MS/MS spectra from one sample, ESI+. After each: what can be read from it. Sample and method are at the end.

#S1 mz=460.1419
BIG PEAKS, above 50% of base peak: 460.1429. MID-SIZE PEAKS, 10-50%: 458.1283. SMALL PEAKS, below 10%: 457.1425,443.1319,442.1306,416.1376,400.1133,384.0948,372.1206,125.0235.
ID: Best ion formula, uncertain: C26H22NO7+. Estimated probability 0.63. Observed at 103 s.
Peak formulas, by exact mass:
- 460.1429 = precursor
- 442.1306 = C26H20NO6+ loss of H2O
- 400.1133 = C24H18NO5+ loss of C2H4O2
- 372.1206 = C23H18NO4+ loss of C3H4O3
- 125.0235 = C6H5O3+

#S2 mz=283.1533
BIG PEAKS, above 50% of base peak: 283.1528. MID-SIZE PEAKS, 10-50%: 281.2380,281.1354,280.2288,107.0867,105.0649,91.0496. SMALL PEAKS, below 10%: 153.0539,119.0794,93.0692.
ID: Low-mass fragments fit 107.0867 C8H11+. Observed at 97 s.

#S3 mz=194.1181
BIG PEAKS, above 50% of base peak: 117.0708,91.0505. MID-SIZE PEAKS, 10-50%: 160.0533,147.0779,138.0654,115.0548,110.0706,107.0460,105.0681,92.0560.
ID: The ion is C11H16NO2+. Much of the strong signal is not assigned to this ion. Observed at 104 s.

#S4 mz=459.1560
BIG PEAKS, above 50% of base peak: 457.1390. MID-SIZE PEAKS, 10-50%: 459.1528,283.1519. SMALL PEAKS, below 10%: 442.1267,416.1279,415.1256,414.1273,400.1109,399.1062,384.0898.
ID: Ranked ion formulas (unconfirmed): C21H23N4O8+ (92% of fragment height); C23H27N2O6S+ (96% of fragment height). Observed at 98 s.

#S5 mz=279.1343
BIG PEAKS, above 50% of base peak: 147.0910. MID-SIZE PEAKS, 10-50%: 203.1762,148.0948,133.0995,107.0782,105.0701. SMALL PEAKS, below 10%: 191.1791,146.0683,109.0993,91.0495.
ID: Best ion formula, uncertain: C14H19N2O4+. Class: Nucleoside and nucleotide analogues. Estimated probability 0.56. Observed at 91 s.
Chance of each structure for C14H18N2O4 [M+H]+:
- alpha-ribazole, Cc1cc2ncn(C3OC(CO)C(O)C3O)c2cc1C: 0.47
- none of these: 0.53
Peak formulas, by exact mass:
- 147.0910 = C9H11N2+
- 133.0995 = C10H13+
- 109.0993 = C8H13+
- 105.0701 = C8H9+
- 91.0495 = C2H7N2O2+

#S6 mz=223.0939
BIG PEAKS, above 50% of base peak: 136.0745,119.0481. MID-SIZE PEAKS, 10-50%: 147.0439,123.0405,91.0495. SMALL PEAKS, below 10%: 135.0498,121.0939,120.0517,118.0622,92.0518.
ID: Losses from the precursor: C5H8O4 to 91.0495. Observed at 79 s.

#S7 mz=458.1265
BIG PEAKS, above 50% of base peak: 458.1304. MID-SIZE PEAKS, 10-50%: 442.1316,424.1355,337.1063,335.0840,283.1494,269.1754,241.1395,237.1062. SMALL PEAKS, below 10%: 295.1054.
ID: Losses from the precursor: H2S to 424.1355. Ranked ion formulas (unconfirmed): C18H24N3O9S+ (96% of fragment height). Observed at 107 s.

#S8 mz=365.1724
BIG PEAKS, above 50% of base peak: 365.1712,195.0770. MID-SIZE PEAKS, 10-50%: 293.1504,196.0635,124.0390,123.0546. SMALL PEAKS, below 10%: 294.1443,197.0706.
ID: Ranked ion formulas (unconfirmed): C18H25N2O6+ (100% of fragment height). Observed at 109 s.

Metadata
Organism or sample type: Streptomyces sp. QL37
Instrument: microTOF LC
Preparation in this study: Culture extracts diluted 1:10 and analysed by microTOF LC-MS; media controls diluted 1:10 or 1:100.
Genotype: empty vector pSET152
Medium: minimal medium (MM)
Project: Streptomyces species QL37 standards
